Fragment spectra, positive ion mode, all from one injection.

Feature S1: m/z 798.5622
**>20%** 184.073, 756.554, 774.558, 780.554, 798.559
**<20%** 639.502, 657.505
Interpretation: Losses from the precursor: H2O to 780.554, C2H2O to 756.554. Eluted at 265 s.

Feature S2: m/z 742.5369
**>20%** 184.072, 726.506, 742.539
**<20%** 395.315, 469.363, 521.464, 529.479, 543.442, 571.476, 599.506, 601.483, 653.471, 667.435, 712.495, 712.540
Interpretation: Tentative composition C41H77NO8P+. Eluted at 327 s.
Peaks:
184.072 C5H15NO4P+
395.315 C24H43O4+
469.363 C24H54O6P+
529.479 C39H61+
543.442 C35H59O4+
599.506 C39H67O4+
601.483 C38H65O5+
653.471 C41H66O4P+ (loss of H11NO4)
712.495 C39H71NO8P+ (loss of C2H6)
726.506 C40H73NO8P+ (loss of CH4)
742.539 precursor

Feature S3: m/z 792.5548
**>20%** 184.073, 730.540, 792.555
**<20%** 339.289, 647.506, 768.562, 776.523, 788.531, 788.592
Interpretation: Tentative composition C45H79NO8P+. Eluted at 337 s.

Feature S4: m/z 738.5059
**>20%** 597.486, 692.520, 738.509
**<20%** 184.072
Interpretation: Tentative composition C41H73NO8P+. Eluted at 339 s.

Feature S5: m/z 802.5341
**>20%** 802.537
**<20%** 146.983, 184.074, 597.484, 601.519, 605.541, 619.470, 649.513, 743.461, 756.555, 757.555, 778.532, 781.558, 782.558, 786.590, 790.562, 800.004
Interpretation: Tentative composition C46H77NO8P+. Eluted at 345 s.

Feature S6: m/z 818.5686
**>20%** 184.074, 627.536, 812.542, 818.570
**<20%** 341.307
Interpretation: Likely formula C47H80NO8P ([M+H]+, ion C47H81NO8P+). This scan alone may not settle the call. Eluted at 357 s.
Peaks:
184.074 C5H15NO4P+
341.307 C21H41O3+
627.536 C41H71O4+
818.570 precursor

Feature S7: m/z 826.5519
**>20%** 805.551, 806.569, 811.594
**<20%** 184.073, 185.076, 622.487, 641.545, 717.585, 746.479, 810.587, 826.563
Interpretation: Tentative composition C45H81NO10P+. This scan alone may not settle the call. Much of the strong signal is not assigned to this ion. Eluted at 370 s.

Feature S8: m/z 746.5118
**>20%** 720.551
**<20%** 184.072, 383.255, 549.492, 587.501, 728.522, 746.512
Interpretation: Tentative composition C43H73NO7P+. Much of the strong signal is not assigned to this ion. Eluted at 372 s.

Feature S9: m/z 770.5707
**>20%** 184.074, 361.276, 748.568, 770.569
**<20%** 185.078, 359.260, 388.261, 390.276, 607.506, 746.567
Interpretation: Tentative composition C43H81NO8P+. Eluted at 381 s.

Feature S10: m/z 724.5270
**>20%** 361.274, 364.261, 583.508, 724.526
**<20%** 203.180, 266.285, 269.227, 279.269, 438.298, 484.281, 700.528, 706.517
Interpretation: A weak lead: PE O-36:5, C41H74NO7P, [M+H]+. Eluted at 399 s.
Peaks:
203.180 C15H23+
266.285 C18H36N+
269.227 C20H29+
279.269 C19H35O+
361.274 C23H37O3+
364.261 C18H39NO4P+
438.298 C21H45NO6P+
484.281 C25H43NO6P+
583.508 C39H67O3+
706.517 C41H73NO6P+ (loss of H2O)
724.526 precursor

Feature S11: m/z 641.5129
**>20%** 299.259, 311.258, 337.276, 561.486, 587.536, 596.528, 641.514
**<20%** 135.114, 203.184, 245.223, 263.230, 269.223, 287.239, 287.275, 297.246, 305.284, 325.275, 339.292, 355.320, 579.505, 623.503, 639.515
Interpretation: Tentative composition C41H69O5+. Likely class: Glycerolipids. Eluted at 434 s.
Peaks:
287.239 C20H31O+
287.275 C21H35+
299.259 C18H35O3+
305.284 C21H37O+
311.258 C19H35O3+
325.275 C20H37O3+
337.276 C21H37O3+
355.320 C22H43O3+
561.486 C36H65O4+ (loss of C5H4O)
623.503 C41H67O4+ (loss of H2O)
641.514 precursor

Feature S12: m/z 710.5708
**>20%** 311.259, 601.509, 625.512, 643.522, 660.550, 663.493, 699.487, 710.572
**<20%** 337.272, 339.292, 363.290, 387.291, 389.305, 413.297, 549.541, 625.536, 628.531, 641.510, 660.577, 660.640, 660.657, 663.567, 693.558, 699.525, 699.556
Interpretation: The ion is C45H76NO5+. This scan alone may not settle the call. Eluted at 448 s.

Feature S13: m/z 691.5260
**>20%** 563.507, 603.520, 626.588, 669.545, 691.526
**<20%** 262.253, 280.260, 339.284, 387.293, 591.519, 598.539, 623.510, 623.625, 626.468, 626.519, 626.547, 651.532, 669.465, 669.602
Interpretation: Tentative composition C43H72NaO5+. This ion alone may not settle the call. Much of the strong signal is not assigned to this ion. Eluted at 462 s.

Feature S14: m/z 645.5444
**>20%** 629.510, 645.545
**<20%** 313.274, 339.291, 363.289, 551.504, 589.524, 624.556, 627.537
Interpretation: The ion is C41H73O5+. Eluted at 470 s.

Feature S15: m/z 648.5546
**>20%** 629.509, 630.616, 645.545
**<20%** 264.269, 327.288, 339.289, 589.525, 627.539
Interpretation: Tentative composition C40H74NO5+. Much of the strong signal is not assigned to this ion. Eluted at 470 s.

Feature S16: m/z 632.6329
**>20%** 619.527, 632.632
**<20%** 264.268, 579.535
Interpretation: Tentative composition C42H82NO2+. This scan alone may not settle the call. Much of the strong signal is not assigned to this ion. Eluted at 502 s.

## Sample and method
Organism: Rattus norvegicus
Preparation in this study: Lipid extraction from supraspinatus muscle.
Sample metadata: health: rotator cuff tear; time: 30 days after surgery; material: supraspinatus muscle; setting: left shoulder
Study: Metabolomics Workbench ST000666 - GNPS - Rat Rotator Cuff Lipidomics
